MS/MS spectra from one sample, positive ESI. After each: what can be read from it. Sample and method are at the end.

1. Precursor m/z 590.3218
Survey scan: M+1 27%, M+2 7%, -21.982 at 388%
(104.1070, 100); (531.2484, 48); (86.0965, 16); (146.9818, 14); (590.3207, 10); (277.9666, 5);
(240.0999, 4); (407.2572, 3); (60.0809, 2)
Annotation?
Tentatively the lipid LPC 22:6 (C30H50NO7P, [M+Na]+). Confidence 0.68. Elutes at 929 s. Energy setting: 32.
Annotated peaks: 590.3207 precursor; 531.2484 C27H41NaO7P+; 146.9818 C2H5NaO4P+; 104.1070 C5H14NO+; 86.0965 C5H12N+

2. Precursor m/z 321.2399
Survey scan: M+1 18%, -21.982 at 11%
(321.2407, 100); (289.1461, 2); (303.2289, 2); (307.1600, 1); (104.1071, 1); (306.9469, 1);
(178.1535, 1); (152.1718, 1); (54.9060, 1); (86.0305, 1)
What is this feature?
Best ion formula, uncertain: C18H34NaO3+. A better scan would help confirm this. Elutes at 929 s. Energy setting: 32.

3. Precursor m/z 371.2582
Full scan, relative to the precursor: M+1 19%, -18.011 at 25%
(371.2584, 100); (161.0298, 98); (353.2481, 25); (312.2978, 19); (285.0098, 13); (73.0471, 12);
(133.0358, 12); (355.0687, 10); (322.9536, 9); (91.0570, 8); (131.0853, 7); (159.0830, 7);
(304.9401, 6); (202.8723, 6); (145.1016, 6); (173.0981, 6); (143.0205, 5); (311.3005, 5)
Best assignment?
The ion is C24H35O3+. A better scan would help confirm this. Much of the strong signal is not assigned to this ion. Elutes at 931 s. Energy setting: 32.

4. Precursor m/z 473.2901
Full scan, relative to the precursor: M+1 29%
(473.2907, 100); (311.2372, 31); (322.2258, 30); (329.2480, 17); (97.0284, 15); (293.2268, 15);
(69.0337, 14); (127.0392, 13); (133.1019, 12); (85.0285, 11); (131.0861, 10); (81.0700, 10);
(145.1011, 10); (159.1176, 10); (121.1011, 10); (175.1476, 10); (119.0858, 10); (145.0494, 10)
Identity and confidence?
The ion is C28H41O6+. A better scan would help confirm this. Confidence 0.98. Elutes at 931 s. Energy setting: 32.
Annotated peaks: 473.2907 precursor; 329.2480 C22H33O2+; 311.2372 C22H31O+; 293.2268 C22H29+; 175.1476 C13H19+; 159.1176 C12H15+; 145.1011 C11H13+; 145.0494 C6H9O4+; 133.1019 C10H13+; 131.0861 C10H11+; 127.0392 C6H7O3+; 121.1011 C9H13+; 119.0858 C9H11+; 97.0284 C5H5O2+; 85.0285 C4H5O2+; 81.0700 C6H9+; 69.0337 C4H5O+

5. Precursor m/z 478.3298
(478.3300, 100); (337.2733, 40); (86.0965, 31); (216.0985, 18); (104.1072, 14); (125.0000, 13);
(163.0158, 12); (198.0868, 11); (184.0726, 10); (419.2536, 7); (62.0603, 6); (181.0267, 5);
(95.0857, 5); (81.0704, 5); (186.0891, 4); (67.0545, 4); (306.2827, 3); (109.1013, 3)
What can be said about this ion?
Likely the lipid LPC 16:0 (C24H50NO7P, [M+H-H2O]+). Confidence 0.77. The spectrum may be mixed. Elutes at 931 s. Energy setting: 32.
Annotated peaks: 478.3300 precursor; 337.2733 C21H37O3+; 186.0891 C5H17NO4P+; 184.0726 C5H15NO4P+; 181.0267 C5H10O5P+; 163.0158 C5H8O4P+; 125.0000 C2H6O4P+; 109.1013 C8H13+; 104.1072 C5H14NO+; 95.0857 C7H11+; 86.0965 C5H12N+; 81.0704 C6H9+; 67.0545 C5H7+; 62.0603 C2H8NO+

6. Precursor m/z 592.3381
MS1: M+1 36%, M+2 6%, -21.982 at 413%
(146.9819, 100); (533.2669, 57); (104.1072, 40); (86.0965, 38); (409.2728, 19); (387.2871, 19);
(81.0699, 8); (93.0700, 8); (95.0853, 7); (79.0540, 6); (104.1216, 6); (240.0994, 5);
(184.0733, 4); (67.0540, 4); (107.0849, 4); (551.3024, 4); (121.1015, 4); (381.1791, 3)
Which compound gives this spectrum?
Likely the lipid LPC 22:5 (C30H52NO7P, [M+Na]+). Confidence 0.81. Elutes at 932 s. Energy setting: 32.
Annotated peaks: 387.2871 C23H40NaO3+; 146.9819 C2H5NaO4P+; 107.0849 C8H11+; 104.1072 C5H14NO+; 95.0853 C7H11+; 93.0700 C7H9+; 86.0965 C5H12N+; 81.0699 C6H9+; 79.0540 C6H7+; 67.0540 C5H7+

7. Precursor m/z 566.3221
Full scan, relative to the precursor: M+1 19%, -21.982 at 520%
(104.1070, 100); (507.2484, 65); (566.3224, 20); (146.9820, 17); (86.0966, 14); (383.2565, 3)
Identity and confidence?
Tentatively the lipid LPC 20:4 (C28H50NO7P, [M+Na]+). Confidence 0.54. Elutes at 933 s. Energy setting: 32.
Annotated peaks: 566.3224 precursor; 507.2484 C25H41NaO7P+; 146.9820 C2H5NaO4P+; 104.1070 C5H14NO+; 86.0966 C5H12N+

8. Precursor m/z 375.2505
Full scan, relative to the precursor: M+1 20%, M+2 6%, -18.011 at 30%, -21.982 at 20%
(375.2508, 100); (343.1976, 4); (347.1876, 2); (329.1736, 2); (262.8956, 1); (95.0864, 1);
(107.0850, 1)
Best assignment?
The ion is C21H36NaO4+. This ion alone may not settle the call. Elutes at 933 s. Energy setting: 32.

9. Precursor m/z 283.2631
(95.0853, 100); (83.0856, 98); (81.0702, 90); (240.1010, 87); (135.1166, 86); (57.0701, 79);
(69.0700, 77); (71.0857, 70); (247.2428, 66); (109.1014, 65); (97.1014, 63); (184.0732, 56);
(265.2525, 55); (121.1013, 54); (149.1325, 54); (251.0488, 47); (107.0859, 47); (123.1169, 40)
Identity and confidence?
Mass differences fit H2O to 265.2525, 2 H2O to 247.2428. Small ions: 123.1169 C9H15+, 109.1014 C8H13+, 97.1014 C7H13+, 95.0853 C7H11+, 83.0856 C6H11+, 81.0702 C6H9+, 71.0857 C5H11+, 69.0700 C5H9+, 57.0701 C4H9+. The spectrum may be mixed. Elutes at 933 s. Energy setting: 32.

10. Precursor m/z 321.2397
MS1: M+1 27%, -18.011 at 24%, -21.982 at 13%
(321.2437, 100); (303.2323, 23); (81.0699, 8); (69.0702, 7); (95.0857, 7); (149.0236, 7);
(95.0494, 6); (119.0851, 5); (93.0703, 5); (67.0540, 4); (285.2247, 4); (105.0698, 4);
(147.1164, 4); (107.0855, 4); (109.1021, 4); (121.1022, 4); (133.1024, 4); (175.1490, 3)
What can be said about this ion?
Small ions: 119.0851 C9H11+, 107.0855 C8H11+, 105.0698 C8H9+, 95.0857 C7H11+, 95.0494 C6H7O+, 93.0703 C7H9+, 81.0699 C6H9+, 69.0702 C5H9+, 67.0540 C5H7+. Elutes at 934 s. Energy setting: 32.

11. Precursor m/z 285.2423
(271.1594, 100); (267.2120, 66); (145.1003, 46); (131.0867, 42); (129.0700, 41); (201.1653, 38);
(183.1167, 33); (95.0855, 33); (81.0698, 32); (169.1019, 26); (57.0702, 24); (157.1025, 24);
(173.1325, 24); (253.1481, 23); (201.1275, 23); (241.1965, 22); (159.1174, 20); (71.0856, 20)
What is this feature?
The ion is C17H33O3+. A better scan would help confirm this. The spectrum may be mixed. Elutes at 935 s. Energy setting: 32.

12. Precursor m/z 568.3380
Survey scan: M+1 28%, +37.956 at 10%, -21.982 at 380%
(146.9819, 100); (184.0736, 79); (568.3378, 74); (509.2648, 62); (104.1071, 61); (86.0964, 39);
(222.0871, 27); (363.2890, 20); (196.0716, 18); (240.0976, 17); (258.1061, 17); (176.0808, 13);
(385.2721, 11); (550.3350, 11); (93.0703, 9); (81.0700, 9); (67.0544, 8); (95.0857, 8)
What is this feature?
Likely the lipid LPC 20:3 (C28H52NO7P, [M+Na]+). Confidence 0.87. Elutes at 936 s. Energy setting: 32.
Annotated peaks: 568.3378 precursor; 509.2648 C25H43NaO7P+; 363.2890 C23H39O3+; 222.0871 C6H18NNaO4P+; 146.9819 C2H5NaO4P+; 104.1071 C5H14NO+; 95.0857 C7H11+; 93.0703 C7H9+; 86.0964 C5H12N+; 81.0700 C6H9+; 67.0544 C5H7+

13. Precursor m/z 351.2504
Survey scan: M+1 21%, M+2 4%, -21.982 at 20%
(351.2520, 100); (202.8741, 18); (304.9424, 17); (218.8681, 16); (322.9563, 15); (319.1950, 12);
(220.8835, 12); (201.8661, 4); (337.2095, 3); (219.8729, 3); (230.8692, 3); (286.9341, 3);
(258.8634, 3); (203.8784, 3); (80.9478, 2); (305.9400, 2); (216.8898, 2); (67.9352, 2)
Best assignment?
Best ion formula, uncertain: C19H36NaO4+. This ion alone may not settle the call. Elutes at 936 s. Energy setting: 32.

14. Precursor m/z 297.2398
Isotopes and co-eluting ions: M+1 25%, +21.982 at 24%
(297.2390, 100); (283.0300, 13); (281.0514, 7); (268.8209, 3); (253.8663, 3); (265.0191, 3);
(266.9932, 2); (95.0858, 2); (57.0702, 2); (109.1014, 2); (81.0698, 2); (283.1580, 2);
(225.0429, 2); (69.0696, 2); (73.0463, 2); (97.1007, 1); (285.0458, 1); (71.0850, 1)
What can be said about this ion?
Best ion formula, uncertain: C16H34NaO3+. This ion alone may not settle the call. Elutes at 937 s. Energy setting: 32.

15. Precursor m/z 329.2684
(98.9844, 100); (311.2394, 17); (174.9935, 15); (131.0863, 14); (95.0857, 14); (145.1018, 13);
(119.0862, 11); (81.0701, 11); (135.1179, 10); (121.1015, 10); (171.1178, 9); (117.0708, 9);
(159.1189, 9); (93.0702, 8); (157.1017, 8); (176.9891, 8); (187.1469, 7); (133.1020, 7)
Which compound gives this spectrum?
The ion is C19H37O4+. A better scan would help confirm this. The spectrum may be mixed. Elutes at 937 s. Energy setting: 32.

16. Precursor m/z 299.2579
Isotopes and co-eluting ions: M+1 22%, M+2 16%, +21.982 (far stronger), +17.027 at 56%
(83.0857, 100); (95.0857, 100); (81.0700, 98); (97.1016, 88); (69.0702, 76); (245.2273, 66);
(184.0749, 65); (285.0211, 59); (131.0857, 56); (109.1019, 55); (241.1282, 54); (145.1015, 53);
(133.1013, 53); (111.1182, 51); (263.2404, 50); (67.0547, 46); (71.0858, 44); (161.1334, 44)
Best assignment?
Mass differences fit 3 H2O to 245.2273. Small ions: 97.1016 C7H13+, 95.0857 C7H11+, 83.0857 C6H11+, 81.0700 C6H9+, 71.0858 C5H11+, 69.0702 C5H9+, 67.0547 C5H7+. Elutes at 937 s. Energy setting: 32.

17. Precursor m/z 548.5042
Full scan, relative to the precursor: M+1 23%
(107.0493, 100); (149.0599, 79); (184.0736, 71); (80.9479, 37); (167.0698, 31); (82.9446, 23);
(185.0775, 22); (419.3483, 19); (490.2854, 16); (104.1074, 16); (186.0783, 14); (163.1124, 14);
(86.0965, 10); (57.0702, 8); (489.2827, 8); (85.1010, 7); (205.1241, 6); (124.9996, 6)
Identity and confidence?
Small ions: 163.1124 C11H15O+, 107.0493 C7H7O+, 104.1074 C5H14NO+, 86.0965 C5H12N+, 85.1010 C6H13+, 57.0702 C4H9+. Often a marker: 104.1074 (choline); isomers are possible. Elutes at 937 s. Energy setting: 32.

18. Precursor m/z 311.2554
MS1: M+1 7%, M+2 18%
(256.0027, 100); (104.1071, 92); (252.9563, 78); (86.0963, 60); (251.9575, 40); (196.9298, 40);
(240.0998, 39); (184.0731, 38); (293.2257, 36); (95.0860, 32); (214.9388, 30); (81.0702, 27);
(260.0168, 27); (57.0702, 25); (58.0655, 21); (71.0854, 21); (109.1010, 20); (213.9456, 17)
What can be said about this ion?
Small ions: 109.1010 C8H13+, 104.1071 C5H14NO+, 95.0860 C7H11+, 86.0963 C5H12N+, 81.0702 C6H9+, 71.0854 C5H11+, 58.0655 C3H8N+, 57.0702 C4H9+. Often a marker: 104.1071 (choline); isomers are possible. Elutes at 939 s. Energy setting: 32.

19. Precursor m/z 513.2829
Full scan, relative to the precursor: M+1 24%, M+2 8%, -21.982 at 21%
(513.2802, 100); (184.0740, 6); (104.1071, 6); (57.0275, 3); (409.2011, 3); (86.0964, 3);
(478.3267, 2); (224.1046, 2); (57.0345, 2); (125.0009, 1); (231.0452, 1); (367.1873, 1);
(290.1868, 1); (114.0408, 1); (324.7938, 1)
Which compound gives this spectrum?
Small ions: 104.1071 C5H14NO+, 86.0964 C5H12N+. Often a marker: 104.1071 (choline); isomers are possible. Elutes at 939 s. Energy setting: 32.

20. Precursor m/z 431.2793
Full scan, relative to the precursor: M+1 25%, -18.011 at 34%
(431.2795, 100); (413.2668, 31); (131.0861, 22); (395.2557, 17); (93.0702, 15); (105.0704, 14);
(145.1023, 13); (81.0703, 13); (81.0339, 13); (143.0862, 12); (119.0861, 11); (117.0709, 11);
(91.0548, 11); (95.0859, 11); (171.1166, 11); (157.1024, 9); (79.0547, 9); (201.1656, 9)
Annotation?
The ion is C26H39O5+. Confidence 0.99. Elutes at 939 s. Energy setting: 32.
Annotated peaks: 431.2795 precursor; 171.1166 C13H15+; 143.0862 C11H11+; 131.0861 C10H11+; 119.0861 C9H11+; 117.0709 C9H9+; 105.0704 C8H9+; 95.0859 C7H11+; 93.0702 C7H9+; 91.0548 C7H7+; 81.0703 C6H9+; 81.0339 C5H5O+; 79.0547 C6H7+

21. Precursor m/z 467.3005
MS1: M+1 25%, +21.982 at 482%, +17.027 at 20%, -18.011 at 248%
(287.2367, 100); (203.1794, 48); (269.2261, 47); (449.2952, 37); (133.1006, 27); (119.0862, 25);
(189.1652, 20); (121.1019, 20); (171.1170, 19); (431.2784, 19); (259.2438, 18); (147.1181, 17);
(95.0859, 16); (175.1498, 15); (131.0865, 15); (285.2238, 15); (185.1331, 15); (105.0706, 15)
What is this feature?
Mass differences fit C6H12O6 to 287.2367. Small ions: 171.1170 C13H15+, 119.0862 C9H11+, 105.0706 C8H9+, 95.0859 C7H11+. Elutes at 939 s. Energy setting: 32.

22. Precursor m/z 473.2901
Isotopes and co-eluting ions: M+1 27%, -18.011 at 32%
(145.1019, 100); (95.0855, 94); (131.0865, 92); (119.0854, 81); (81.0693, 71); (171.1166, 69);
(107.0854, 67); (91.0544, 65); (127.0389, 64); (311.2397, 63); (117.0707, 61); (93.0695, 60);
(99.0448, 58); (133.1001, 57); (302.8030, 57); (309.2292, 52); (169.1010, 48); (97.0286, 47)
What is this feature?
Best ion formula, uncertain: C28H41O6+. Confidence 0.85. Elutes at 940 s. Energy setting: 32.
Annotated peaks: 171.1166 C13H15+; 169.1010 C13H13+; 145.1019 C11H13+; 131.0865 C10H11+; 127.0389 C6H7O3+; 119.0854 C9H11+; 117.0707 C9H9+; 107.0854 C8H11+; 99.0448 C5H7O2+; 97.0286 C5H5O2+; 95.0855 C7H11+; 93.0695 C7H9+; 91.0544 C7H7+; 81.0693 C6H9+

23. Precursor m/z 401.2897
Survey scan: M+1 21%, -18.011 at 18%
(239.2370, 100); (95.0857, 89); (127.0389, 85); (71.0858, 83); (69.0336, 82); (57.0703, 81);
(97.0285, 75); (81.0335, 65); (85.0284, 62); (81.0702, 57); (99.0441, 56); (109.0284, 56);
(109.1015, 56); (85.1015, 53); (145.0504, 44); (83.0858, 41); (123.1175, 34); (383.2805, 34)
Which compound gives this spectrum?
Mass differences fit H2O to 383.2805, C6H10O5 to 239.2370. Small ions: 127.0389 C6H7O3+, 123.1175 C9H15+, 109.1015 C8H13+, 109.0284 C6H5O2+, 99.0441 C5H7O2+, 97.0285 C5H5O2+, 95.0857 C7H11+, 85.1015 C6H13+, 85.0284 C4H5O2+, 83.0858 C6H11+, 81.0702 C6H9+, 81.0335 C5H5O+, 71.0858 C5H11+, 69.0336 C4H5O+, 57.0703 C4H9+. Elutes at 940 s. Energy setting: 32.

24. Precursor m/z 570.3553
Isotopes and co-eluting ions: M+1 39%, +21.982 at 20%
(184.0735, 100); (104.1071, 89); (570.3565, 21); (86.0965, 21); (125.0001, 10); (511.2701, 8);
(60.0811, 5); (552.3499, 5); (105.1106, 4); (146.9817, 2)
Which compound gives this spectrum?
The ion is C30H53NO7P+. Class: Glycerophospholipids. Confidence 1.00. Elutes at 941 s. Energy setting: 32.
Annotated peaks: 570.3565 precursor; 184.0735 C5H15NO4P+; 125.0001 C2H6O4P+; 104.1071 C5H14NO+; 86.0965 C5H12N+; 60.0811 C3H10N+

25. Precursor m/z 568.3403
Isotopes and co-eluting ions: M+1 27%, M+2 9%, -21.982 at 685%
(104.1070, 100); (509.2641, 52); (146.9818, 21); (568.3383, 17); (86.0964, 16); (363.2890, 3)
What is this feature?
Tentatively the lipid LPC 20:3 (C28H52NO7P, [M+Na]+). Confidence 0.64. Elutes at 942 s. Energy setting: 32.
Annotated peaks: 568.3383 precursor; 509.2641 C25H43NaO7P+; 146.9818 C2H5NaO4P+; 104.1070 C5H14NO+; 86.0964 C5H12N+

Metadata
Organism: Homo sapiens
MS platform: Thermo Q Exactive HF-X Orbitrap
Study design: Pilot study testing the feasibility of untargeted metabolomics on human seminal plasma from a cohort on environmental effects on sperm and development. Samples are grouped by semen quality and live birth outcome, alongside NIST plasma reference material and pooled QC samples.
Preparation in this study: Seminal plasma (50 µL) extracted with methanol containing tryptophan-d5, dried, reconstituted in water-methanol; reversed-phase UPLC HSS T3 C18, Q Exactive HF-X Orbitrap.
Run details: material: NIST SRM 1950 blood plasma; run type: standard; chromatography: Reversed phase; Acquity UPLC HSS T3 C18 (100 x 2.1mm, 1.8um)
Project: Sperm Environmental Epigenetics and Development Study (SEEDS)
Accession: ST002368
